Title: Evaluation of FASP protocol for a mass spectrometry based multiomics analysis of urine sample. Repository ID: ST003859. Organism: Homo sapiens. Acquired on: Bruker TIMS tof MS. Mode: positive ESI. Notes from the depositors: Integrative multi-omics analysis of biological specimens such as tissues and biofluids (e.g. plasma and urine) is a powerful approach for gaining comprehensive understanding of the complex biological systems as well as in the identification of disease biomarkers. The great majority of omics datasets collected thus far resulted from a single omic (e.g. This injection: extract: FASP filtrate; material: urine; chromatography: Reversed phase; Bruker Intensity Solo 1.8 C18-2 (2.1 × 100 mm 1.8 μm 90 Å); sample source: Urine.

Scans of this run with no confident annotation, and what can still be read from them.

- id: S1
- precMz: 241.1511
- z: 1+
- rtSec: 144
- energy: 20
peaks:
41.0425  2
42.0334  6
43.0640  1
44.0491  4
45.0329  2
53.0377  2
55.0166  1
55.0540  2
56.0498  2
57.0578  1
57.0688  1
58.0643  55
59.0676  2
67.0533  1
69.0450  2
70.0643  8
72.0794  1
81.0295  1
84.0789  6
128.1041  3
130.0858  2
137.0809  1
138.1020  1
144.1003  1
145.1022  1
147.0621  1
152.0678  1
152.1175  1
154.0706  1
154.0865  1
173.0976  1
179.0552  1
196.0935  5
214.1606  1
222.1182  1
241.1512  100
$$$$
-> Ion formula probably C12H21N2O3+. Confidence 0.88.
Fragment ions: 42.0334 C2H4N+ (loss of C10H17NO3); 44.0491 C2H6N+ (loss of C10H15NO3); 55.0540 C4H7+ (loss of C8H14N2O3); 56.0498 C3H6N+ (loss of C9H15NO3); 58.0643 C3H8N+ (loss of C9H13NO3); 70.0643 C4H8N+ (loss of C8H13NO3); 84.0789 C5H10N+ (loss of C7H11NO3); 196.0935 C10H14NO3+ (loss of C2H7N); 241.1512 C12H21N2O3+ (precursor)

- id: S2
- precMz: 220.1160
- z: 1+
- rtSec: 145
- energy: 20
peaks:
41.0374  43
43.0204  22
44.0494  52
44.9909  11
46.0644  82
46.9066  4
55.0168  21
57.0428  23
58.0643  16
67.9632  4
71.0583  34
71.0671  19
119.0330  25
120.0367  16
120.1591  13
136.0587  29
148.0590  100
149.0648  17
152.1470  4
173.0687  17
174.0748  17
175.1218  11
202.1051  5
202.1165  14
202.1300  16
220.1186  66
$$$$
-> Ion formula probably C9H18NO5+. A better scan would help confirm this. Confidence 0.85.
Fragment ions: 41.0374 C3H5+ (loss of C6H13NO5); 44.0494 C2H6N+ (loss of C7H12O5); 46.0644 C2H8N+ (loss of C7H10O5); 55.0168 C3H3O+ (loss of C6H15NO4); 58.0643 C3H8N+ (loss of C6H10O5); 119.0330 C4H7O4+ (loss of C5H11NO); 136.0587 C4H10NO4+ (loss of C5H8O); 148.0590 C5H10NO4+ (loss of C4H8O); 174.0748 C7H12NO4+ (loss of C2H6O); 202.1051 C9H16NO4+ (loss of H2O); 220.1186 C9H18NO5+ (precursor)

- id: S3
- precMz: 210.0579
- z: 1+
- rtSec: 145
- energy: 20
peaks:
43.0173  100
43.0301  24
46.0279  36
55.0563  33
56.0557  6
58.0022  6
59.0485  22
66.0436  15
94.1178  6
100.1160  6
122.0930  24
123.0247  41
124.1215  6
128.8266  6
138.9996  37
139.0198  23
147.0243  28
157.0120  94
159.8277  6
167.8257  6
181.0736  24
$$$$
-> The ion is C6H12NO7+. Likely class: Carboxylic acids and derivatives. A better scan would help confirm this. Confidence 0.95.
Fragment ions: 43.0173 C2H3O+ (loss of C4H9NO6); 59.0485 C3H7O+ (loss of C3H5NO6); 157.0120 C6H5O5+ (loss of 2 H2O + NH3)

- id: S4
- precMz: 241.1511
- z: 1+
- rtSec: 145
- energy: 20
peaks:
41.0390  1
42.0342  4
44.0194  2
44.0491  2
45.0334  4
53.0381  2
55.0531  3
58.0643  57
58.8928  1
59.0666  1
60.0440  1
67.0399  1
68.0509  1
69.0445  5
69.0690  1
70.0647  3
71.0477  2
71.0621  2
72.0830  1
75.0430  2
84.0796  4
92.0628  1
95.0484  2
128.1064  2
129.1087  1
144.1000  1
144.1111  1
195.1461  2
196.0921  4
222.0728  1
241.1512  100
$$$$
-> Ion formula probably C12H21N2O3+. Confidence 0.88.
Fragment ions: 42.0342 C2H4N+ (loss of C10H17NO3); 45.0334 C2H5O+ (loss of C10H16N2O2); 55.0531 C4H7+ (loss of C8H14N2O3); 58.0643 C3H8N+ (loss of C9H13NO3); 69.0445 C3H5N2+ (loss of C9H16O3); 70.0647 C4H8N+ (loss of C8H13NO3); 84.0796 C5H10N+ (loss of C7H11NO3); 128.1064 C7H14NO+ (loss of C5H7NO2); 241.1512 C12H21N2O3+ (precursor)

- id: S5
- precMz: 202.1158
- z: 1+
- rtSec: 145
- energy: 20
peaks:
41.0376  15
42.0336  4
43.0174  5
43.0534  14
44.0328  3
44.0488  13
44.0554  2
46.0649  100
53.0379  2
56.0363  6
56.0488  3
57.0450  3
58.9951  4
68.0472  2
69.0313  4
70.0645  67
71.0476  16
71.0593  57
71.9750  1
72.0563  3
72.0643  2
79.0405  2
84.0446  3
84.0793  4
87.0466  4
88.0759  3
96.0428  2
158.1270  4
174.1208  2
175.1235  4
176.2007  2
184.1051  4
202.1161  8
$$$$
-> Tentatively 2-Oxo-5-(3,3-dimethylguanidine-1-yl)pentanoic acid, CN(C)C(N)=NCCCC(=O)C(=O)O (C8H15N3O3, [M+H]+). Likely class: Carboxylic acids and derivatives. Confidence 0.66.
Fragment ions: 41.0376 C3H5+ (loss of C5H11N3O3); 43.0174 C2H3O+ (loss of C6H13N3O2); 43.0534 C3H7+ (loss of C5H9N3O3); 44.0488 C2H6N+ (loss of C6H10N2O3); 46.0649 C2H8N+ (loss of C6H8N2O3); 70.0645 C4H8N+ (loss of C4H8N2O3); 71.0593 C3H7N2+ (loss of C5H9NO3); 84.0793 C5H10N+ (loss of C3H6N2O3); 202.1161 C8H16N3O3+ (precursor)
Ranked candidates for C8H15N3O3 [M+H]+: 66% 2-Oxo-5-(3,3-dimethylguanidine-1-yl)pentanoic acid, CN(C)C(N)=NCCCC(=O)C(=O)O; 5% CN(C)NC=NCCCC(=O)C(=O)O; 29% something else

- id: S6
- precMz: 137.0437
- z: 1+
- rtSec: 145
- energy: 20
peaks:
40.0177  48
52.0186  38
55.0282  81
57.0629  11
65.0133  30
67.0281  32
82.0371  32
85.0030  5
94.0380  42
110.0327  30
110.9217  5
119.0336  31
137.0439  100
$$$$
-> Likely Hypoxanthine, Oc1ncnc2nc[nH]c12 (C5H4N4O, [M+H]+). Confidence 0.71.
Fragment ions: 40.0177 C2H2N+ (loss of C3H3N3O); 52.0186 C3H2N+ (loss of C2H3N3O); 55.0282 C2H3N2+ (loss of C3H2N2O); 65.0133 C3HN2+ (loss of C2H4N2O); 67.0281 C3H3N2+ (loss of C2H2N2O); 94.0380 C4H4N3+ (loss of HNCO); 110.0327 C4H4N3O+ (loss of HCN); 119.0336 C5H3N4+ (loss of H2O); 137.0439 C5H5N4O+ (precursor)
Ranked candidates for C5H4N4O [M+H]+: 71% Hypoxanthine, Oc1ncnc2nc[nH]c12; 7% Allopurinol, Oc1ncnc2n[nH]cc12; 22% something else

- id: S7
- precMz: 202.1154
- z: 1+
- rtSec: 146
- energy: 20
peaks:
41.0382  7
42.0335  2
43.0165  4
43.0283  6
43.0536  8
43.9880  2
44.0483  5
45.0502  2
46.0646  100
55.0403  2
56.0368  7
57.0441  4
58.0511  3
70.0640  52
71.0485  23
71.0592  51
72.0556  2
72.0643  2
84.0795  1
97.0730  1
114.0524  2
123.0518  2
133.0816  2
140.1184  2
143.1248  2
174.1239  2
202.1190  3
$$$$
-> Tentatively 2-Oxo-5-(3,3-dimethylguanidine-1-yl)pentanoic acid, CN(C)C(N)=NCCCC(=O)C(=O)O (C8H15N3O3, [M+H]+). Likely class: Carboxylic acids and derivatives. Confidence 0.66.
Fragment ions: 41.0382 C3H5+ (loss of C5H11N3O3); 43.0536 C3H7+ (loss of C5H9N3O3); 44.0483 C2H6N+ (loss of C6H10N2O3); 46.0646 C2H8N+ (loss of C6H8N2O3); 57.0441 C2H5N2+ (loss of C6H11NO3); 70.0640 C4H8N+ (loss of C4H8N2O3); 71.0485 C4H7O+ (loss of C4H9N3O2); 71.0592 C3H7N2+ (loss of C5H9NO3); 202.1190 C8H16N3O3+ (precursor)
Ranked candidates for C8H15N3O3 [M+H]+: 66% 2-Oxo-5-(3,3-dimethylguanidine-1-yl)pentanoic acid, CN(C)C(N)=NCCCC(=O)C(=O)O; 5% CN(C)NC=NCCCC(=O)C(=O)O; 29% something else

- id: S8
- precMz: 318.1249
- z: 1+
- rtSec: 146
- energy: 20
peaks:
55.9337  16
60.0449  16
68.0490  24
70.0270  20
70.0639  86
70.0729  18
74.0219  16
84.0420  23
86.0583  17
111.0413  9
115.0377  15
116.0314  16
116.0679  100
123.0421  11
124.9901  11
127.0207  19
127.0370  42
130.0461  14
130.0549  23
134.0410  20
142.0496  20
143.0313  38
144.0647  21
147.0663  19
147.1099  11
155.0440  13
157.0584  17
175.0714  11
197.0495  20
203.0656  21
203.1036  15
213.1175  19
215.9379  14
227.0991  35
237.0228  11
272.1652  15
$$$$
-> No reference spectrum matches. Formula: undetermined. Small ions: 86.0583 C4H8NO+, 74.0219 C2H4NO2+, 70.0639 C4H8N+, 70.0270 C3H4NO+, 60.0449 C2H6NO+.

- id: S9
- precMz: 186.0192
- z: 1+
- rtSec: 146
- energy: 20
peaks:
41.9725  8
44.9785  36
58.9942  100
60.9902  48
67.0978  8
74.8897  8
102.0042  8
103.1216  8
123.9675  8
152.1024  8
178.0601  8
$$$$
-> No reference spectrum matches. Candidate ion formulas, none certain: C7H8NO3S+ 0.57. The first would be C7H7NO3S as [M+H]+. Under C7H8NO3S+: fragment formulas: 60.9902 CHO3+, 58.9942 C2H3S+, 44.9785 CHS+.

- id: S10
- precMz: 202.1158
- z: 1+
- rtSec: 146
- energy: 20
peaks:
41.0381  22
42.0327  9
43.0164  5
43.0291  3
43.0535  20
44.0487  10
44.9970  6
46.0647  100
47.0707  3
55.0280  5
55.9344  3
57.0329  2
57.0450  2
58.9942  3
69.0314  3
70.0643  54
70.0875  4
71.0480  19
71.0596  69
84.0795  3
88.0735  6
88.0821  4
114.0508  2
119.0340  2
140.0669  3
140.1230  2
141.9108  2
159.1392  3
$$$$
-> Tentatively 2-Oxo-5-(3,3-dimethylguanidine-1-yl)pentanoic acid, CN(C)C(N)=NCCCC(=O)C(=O)O (C8H15N3O3, [M+H]+). Confidence 0.66.
Fragment ions: 41.0381 C3H5+ (loss of C5H11N3O3); 42.0327 C2H4N+ (loss of C6H12N2O3); 43.0535 C3H7+ (loss of C5H9N3O3); 44.0487 C2H6N+ (loss of C6H10N2O3); 44.9970 CHO2+ (loss of C7H15N3O); 46.0647 C2H8N+ (loss of C6H8N2O3); 55.0280 C2H3N2+ (loss of C6H13NO3); 70.0643 C4H8N+ (loss of C4H8N2O3); 71.0480 C4H7O+ (loss of C4H9N3O2); 71.0596 C3H7N2+ (loss of C5H9NO3); 88.0735 C4H10NO+ (loss of C4H6N2O2)
Ranked candidates for C8H15N3O3 [M+H]+: 66% 2-Oxo-5-(3,3-dimethylguanidine-1-yl)pentanoic acid, CN(C)C(N)=NCCCC(=O)C(=O)O; 5% CN(C)NC=NCCCC(=O)C(=O)O; 29% something else

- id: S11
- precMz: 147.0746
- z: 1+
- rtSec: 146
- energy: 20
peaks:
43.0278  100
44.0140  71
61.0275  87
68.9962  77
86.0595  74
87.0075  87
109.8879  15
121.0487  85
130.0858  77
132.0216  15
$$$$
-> Ion formula probably C5H11N2O3+. A better scan would help confirm this. Confidence 0.87.
Fragment ions: 44.0140 CH2NO+ (loss of C4H9NO2); 61.0275 C2H5O2+ (loss of C3H6N2O); 68.9962 C3HO2+ (loss of C2H10N2O); 86.0595 C4H8NO+ (loss of CH3NO2); 87.0075 C3H3O3+ (loss of C2H8N2)

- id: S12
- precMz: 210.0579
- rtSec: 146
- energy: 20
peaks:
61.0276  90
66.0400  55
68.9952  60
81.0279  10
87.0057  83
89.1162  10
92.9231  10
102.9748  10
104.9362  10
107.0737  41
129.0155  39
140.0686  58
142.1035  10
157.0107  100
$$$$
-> Tentatively Citric acid, O=C(O)CC(O)(CC(=O)O)C(=O)O (C6H8O7, [M+NH4]+). Likely class: Carboxylic acids and derivatives. A better scan would help confirm this. Confidence 0.67.
Fragment ions: 61.0276 C2H5O2+ (loss of C4H7NO5); 68.9952 C3HO2+ (loss of C3H11NO5); 87.0057 C3H3O3+ (loss of C3H9NO4); 157.0107 C6H5O5+ (loss of 2 H2O + NH3)
Ranked candidates for C6H8O7 [M+NH4]+: 67% Citric acid, O=C(O)CC(O)(CC(=O)O)C(=O)O; 6% 2-(dioxiran-3-ylmethyl)-2-hydroxybutanedioic acid, O=C(O)CC(O)(CC1OO1)C(=O)O; 6% 2-[(3R)-3,5,5-trihydroxy-2-oxooxolan-3-yl]acetic acid, O=C(O)CC1(O)CC(O)(O)OC1=O; 21% something else

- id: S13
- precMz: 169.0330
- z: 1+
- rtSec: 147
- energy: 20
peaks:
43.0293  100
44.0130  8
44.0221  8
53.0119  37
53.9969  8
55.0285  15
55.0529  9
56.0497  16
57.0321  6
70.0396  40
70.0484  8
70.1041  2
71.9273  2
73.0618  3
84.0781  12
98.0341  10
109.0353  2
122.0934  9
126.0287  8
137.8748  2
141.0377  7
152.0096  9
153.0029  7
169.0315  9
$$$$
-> Likely Uric acid, O=c1[nH]c(=O)c2[nH]c(O)nc2[nH]1 (C5H4N4O3, [M+H]+). A better scan would help confirm this. Confidence 0.73.
Fragment ions: 44.0130 CH2NO+ (loss of C4H3N3O2); 53.0119 C2HN2+ (loss of C3H4N2O3); 53.9969 C2NO+ (loss of C3H5N3O2); 55.0285 C2H3N2+ (loss of C3H2N2O3); 57.0321 C3H5O+ (loss of C2N4O2); 98.0341 C3H4N3O+ (loss of C2HNO2); 126.0287 C4H4N3O2+ (loss of HNCO); 153.0029 C4HN4O3+ (loss of CH4)
Ranked candidates for C5H4N4O3 [M+H]+: 73% Uric acid, O=c1[nH]c(=O)c2[nH]c(O)nc2[nH]1; 5% 2,4-dihydro-1H-pyrazolo[4,3-d]pyrimidine-3,5,7-trione, O=c1[nH]c(=O)c2[nH][nH]c(=O)c2[nH]1; 22% something else

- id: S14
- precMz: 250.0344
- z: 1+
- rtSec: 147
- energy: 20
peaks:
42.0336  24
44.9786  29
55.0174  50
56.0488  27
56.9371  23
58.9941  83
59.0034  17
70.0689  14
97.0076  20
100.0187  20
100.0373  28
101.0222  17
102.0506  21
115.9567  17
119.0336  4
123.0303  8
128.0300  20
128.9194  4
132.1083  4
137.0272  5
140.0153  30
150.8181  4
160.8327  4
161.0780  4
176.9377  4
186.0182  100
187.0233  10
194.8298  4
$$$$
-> Ion formula probably C8H12NO6S+. A better scan would help confirm this. Confidence 0.84.
Fragment ions: 42.0336 C2H4N+; 44.9786 CHS+; 55.0174 C3H3O+ (loss of C5H9NO5S); 56.0488 C3H6N+ (loss of C5H6O6S); 58.9941 C2H3S+ (loss of C6H9NO6); 100.0373 C4H6NO2+ (loss of C4H6O4S); 101.0222 C4H5O3+ (loss of C4H7NO3S); 137.0272 C4H9O3S+ (loss of C4H3NO3); 140.0153 C6H6NOS+ (loss of C2H6O5)

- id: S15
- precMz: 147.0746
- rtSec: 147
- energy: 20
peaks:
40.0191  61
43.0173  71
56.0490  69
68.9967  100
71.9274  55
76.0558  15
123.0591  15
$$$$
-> Ion formula probably C5H11N2O3+. Confidence 0.73.
Fragment ions: 40.0191 C2H2N+ (loss of C3H9NO3); 43.0173 C2H3O+ (loss of C3H8N2O2); 56.0490 C3H6N+ (loss of C2H5NO3); 68.9967 C3HO2+ (loss of C2H10N2O)

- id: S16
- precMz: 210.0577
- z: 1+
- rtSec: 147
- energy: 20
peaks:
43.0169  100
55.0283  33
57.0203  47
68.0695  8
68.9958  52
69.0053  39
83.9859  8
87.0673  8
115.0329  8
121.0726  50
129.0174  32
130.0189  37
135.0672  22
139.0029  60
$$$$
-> Ion formula probably C6H12NO7+. Likely class: Carboxylic acids and derivatives. A better scan would help confirm this. Confidence 0.88.
Fragment ions: 43.0169 C2H3O+ (loss of C4H9NO6); 68.9958 C3HO2+ (loss of C3H11NO5); 129.0174 C5H5O4+ (loss of CH7NO3)
